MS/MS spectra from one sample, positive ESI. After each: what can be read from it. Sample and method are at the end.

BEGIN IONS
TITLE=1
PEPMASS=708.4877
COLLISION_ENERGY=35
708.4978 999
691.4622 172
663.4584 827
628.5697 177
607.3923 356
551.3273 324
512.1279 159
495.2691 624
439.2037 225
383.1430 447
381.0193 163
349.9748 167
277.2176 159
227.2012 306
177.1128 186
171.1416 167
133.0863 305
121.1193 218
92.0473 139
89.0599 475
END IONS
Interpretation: Tentative composition C36H70NO12+. This spectrum alone may not be enough to confirm it. It comes off at 62 s.

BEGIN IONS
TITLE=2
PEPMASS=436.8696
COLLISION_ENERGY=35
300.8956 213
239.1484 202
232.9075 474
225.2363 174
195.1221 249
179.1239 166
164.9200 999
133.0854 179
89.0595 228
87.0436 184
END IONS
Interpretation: Fragments with one fitting formula: 133.0854 C6H13O3+, 89.0595 C4H9O2+, 87.0436 C4H7O2+. Commonly read as 133.0854 (polyethylene glycol unit), 89.0595 (polyethylene glycol unit), though other structures fit. It comes off at 62 s.

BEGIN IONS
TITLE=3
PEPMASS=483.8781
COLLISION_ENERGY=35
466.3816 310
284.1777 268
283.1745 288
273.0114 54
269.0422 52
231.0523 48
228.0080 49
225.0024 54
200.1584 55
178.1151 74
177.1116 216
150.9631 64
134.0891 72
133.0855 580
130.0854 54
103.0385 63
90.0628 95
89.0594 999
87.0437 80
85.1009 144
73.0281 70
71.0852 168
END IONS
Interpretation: Fragments with one fitting formula: 133.0855 C6H13O3+, 103.0385 C4H7O3+, 89.0594 C4H9O2+, 87.0437 C4H7O2+, 85.1009 C6H13+, 73.0281 C3H5O2+, 71.0852 C5H11+. Commonly read as 133.0855 (polyethylene glycol unit), 89.0594 (polyethylene glycol unit), though other structures fit. The spectrum may be mixed. It comes off at 62 s.

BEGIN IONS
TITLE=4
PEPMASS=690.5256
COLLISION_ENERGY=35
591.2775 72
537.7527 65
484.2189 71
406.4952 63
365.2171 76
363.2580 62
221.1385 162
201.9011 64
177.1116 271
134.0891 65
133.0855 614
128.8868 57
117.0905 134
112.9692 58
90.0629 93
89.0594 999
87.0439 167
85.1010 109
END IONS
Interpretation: Fragments with one fitting formula: 133.0855 C6H13O3+, 117.0905 C6H13O2+, 89.0594 C4H9O2+, 87.0439 C4H7O2+, 85.1010 C6H13+. Commonly read as 133.0855 (polyethylene glycol unit), 89.0594 (polyethylene glycol unit), though other structures fit. It comes off at 63 s.

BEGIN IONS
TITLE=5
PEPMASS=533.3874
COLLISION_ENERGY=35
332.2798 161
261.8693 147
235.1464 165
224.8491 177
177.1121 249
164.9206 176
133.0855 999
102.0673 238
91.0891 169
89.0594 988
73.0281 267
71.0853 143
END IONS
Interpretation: Fragments with one fitting formula: 133.0855 C6H13O3+, 89.0594 C4H9O2+, 73.0281 C3H5O2+, 71.0853 C5H11+. Commonly read as 133.0855 (polyethylene glycol unit), 89.0594 (polyethylene glycol unit), though other structures fit. The spectrum may be mixed. It comes off at 63 s.

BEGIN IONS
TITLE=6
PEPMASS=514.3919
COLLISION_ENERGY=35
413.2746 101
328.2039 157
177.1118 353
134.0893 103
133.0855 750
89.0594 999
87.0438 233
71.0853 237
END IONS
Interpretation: Tentatively CCCCCCCCCOCCOCCOCCOCCOCCOCCOCCOCCO or a related isomer (C25H52O9, [M+NH4]+). Class: Organooxygen compounds. This scan alone may not settle the call. The spectrum may be mixed. It comes off at 65 s.
Peak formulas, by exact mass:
413.2746: C19H41O9+
177.1118: C8H17O4+
133.0855: C6H13O3+
89.0594: C4H9O2+
87.0438: C4H7O2+
71.0853: C5H11+
Ranked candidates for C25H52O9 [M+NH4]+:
CCCCCCCCCOCCOCCOCCOCCOCCOCCOCCOCCO 38%
something else 62%

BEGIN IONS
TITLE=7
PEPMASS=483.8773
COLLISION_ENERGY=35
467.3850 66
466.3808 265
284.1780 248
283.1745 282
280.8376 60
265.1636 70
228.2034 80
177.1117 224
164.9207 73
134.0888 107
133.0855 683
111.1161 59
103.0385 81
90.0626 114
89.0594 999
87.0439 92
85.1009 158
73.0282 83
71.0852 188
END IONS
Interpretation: Fragments with one fitting formula: 133.0855 C6H13O3+, 111.1161 C8H15+, 103.0385 C4H7O3+, 89.0594 C4H9O2+, 87.0439 C4H7O2+, 85.1009 C6H13+, 73.0282 C3H5O2+, 71.0852 C5H11+. Commonly read as 133.0855 (polyethylene glycol unit), 89.0594 (polyethylene glycol unit), though other structures fit. The spectrum may be mixed. It comes off at 65 s.

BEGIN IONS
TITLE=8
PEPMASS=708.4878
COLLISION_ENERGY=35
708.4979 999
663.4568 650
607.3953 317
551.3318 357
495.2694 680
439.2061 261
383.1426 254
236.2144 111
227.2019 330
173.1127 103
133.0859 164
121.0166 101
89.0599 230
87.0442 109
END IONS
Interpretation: Fragments with one fitting formula: 133.0859 C6H13O3+, 89.0599 C4H9O2+, 87.0442 C4H7O2+. Commonly read as 133.0859 (polyethylene glycol unit), 89.0599 (polyethylene glycol unit), though other structures fit. It comes off at 65 s.

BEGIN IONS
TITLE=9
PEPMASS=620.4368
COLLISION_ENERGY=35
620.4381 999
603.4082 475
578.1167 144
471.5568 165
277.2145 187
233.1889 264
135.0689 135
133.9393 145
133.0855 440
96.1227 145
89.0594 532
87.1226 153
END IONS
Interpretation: Ion C32H62NO10+, likely [M+NH4]+ of C32H58O10; structure open. It comes off at 66 s.
Peak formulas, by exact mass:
620.4381: precursor
603.4082: C32H59O10+ (loss of NH3)
277.2145: C18H29O2+
233.1889: C16H25O+
133.0855: C6H13O3+
89.0594: C4H9O2+
Ranked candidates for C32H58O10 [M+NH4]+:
Igepal CA, CC(C)(C)CC(C)(C)c1ccc(OCCOCCOCCOCCOCCOCCOCCOCCOCCO)cc1 34%
CCCCCCCCc1ccc(OCCOCCOCCOCCOCCOCCOCCOCCOCCO)cc1 17%
CCCCCCCCc1ccccc1OCCOCCOCCOCCOCCOCCOCCOCCOCCO 3%
something else 46%

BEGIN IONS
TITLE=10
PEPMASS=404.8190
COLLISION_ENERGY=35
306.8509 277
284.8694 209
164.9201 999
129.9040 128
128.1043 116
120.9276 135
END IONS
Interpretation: Likely inorganic or metal-containing ion. It comes off at 67 s.

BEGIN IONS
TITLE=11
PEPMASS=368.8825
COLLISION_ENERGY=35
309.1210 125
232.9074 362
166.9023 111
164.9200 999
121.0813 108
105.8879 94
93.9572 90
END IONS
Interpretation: Likely inorganic or metal-containing ion. It comes off at 67 s.

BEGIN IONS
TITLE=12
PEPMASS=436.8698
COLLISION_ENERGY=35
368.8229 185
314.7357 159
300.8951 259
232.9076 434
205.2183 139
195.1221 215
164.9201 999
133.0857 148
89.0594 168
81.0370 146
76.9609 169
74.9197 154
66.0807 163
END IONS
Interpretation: Likely inorganic or metal-containing ion. The spectrum may be mixed. It comes off at 67 s.

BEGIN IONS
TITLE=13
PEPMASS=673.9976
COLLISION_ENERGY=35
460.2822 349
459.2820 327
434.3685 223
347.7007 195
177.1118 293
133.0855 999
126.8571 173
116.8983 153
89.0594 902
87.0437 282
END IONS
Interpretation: Fragments with one fitting formula: 133.0855 C6H13O3+, 89.0594 C4H9O2+, 87.0437 C4H7O2+. Commonly read as 133.0855 (polyethylene glycol unit), 89.0594 (polyethylene glycol unit), though other structures fit. The spectrum may be mixed. It comes off at 68 s.

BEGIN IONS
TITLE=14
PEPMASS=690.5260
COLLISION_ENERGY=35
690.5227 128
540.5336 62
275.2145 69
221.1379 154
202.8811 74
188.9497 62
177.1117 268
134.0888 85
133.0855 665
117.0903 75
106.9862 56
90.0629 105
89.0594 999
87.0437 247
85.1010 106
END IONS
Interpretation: Fragments with one fitting formula: 133.0855 C6H13O3+, 117.0903 C6H13O2+, 89.0594 C4H9O2+, 87.0437 C4H7O2+, 85.1010 C6H13+. Commonly read as 133.0855 (polyethylene glycol unit), 89.0594 (polyethylene glycol unit), though other structures fit. The spectrum may be mixed. It comes off at 68 s.

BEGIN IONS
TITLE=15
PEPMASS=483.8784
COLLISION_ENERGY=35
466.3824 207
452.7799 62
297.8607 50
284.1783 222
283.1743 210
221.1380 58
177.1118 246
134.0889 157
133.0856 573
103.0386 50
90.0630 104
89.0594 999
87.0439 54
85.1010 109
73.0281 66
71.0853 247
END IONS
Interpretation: Fragments with one fitting formula: 133.0856 C6H13O3+, 103.0386 C4H7O3+, 89.0594 C4H9O2+, 87.0439 C4H7O2+, 85.1010 C6H13+, 73.0281 C3H5O2+, 71.0853 C5H11+. Commonly read as 133.0856 (polyethylene glycol unit), 89.0594 (polyethylene glycol unit), though other structures fit. The spectrum may be mixed. It comes off at 68 s.

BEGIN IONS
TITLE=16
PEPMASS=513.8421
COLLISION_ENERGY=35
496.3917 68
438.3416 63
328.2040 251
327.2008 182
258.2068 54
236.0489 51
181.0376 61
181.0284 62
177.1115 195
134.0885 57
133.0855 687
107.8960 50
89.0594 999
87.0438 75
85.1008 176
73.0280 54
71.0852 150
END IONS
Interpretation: Likely inorganic or metal-containing ion. This scan alone may not settle the call. It comes off at 69 s.

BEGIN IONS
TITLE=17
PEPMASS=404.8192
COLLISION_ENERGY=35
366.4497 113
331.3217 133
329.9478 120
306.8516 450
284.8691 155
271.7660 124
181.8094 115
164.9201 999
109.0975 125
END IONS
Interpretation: Likely inorganic or metal-containing ion. It comes off at 70 s.

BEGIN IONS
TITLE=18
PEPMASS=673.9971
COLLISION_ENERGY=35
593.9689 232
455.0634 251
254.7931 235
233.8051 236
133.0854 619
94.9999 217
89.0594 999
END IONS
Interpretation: Fragments with one fitting formula: 133.0854 C6H13O3+, 89.0594 C4H9O2+. Commonly read as 133.0854 (polyethylene glycol unit), 89.0594 (polyethylene glycol unit), though other structures fit. The spectrum may be mixed. It comes off at 71 s.

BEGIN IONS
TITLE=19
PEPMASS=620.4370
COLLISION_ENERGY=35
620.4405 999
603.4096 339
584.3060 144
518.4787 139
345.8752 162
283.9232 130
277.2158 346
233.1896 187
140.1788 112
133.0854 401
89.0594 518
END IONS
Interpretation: Losses from the precursor: NH3 to 603.4096. Fragments with one fitting formula: 133.0854 C6H13O3+, 89.0594 C4H9O2+. Commonly read as 133.0854 (polyethylene glycol unit), 89.0594 (polyethylene glycol unit), though other structures fit. It comes off at 72 s.

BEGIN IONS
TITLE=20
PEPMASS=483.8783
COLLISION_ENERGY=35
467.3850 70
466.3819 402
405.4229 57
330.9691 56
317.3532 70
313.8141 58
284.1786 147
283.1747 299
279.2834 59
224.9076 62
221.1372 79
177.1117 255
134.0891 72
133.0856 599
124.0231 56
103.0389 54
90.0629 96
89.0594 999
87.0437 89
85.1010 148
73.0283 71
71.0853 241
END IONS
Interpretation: Fragments with one fitting formula: 133.0856 C6H13O3+, 103.0389 C4H7O3+, 89.0594 C4H9O2+, 87.0437 C4H7O2+, 85.1010 C6H13+, 73.0283 C3H5O2+, 71.0853 C5H11+. Commonly read as 133.0856 (polyethylene glycol unit), 89.0594 (polyethylene glycol unit), though other structures fit. The spectrum may be mixed. It comes off at 73 s.

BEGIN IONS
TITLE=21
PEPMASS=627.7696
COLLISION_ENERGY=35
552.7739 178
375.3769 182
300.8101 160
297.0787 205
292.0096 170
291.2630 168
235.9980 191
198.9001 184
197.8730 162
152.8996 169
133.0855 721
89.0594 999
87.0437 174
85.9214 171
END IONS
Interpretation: Fragments with one fitting formula: 133.0855 C6H13O3+, 89.0594 C4H9O2+, 87.0437 C4H7O2+. Commonly read as 133.0855 (polyethylene glycol unit), 89.0594 (polyethylene glycol unit), though other structures fit. The spectrum may be mixed. It comes off at 74 s.

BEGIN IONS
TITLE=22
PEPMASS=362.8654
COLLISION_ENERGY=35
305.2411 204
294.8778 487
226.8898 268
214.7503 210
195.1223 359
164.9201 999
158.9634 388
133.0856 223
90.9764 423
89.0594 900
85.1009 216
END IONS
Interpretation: Likely inorganic or metal-containing ion. The spectrum may be mixed. It comes off at 74 s.

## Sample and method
Acquired on: Obitrap ID-X Tribrid
Method: reversed-phase C18, positive ESI, lipidomics
Run type: pooled QC
Run details: material: Bone
Project: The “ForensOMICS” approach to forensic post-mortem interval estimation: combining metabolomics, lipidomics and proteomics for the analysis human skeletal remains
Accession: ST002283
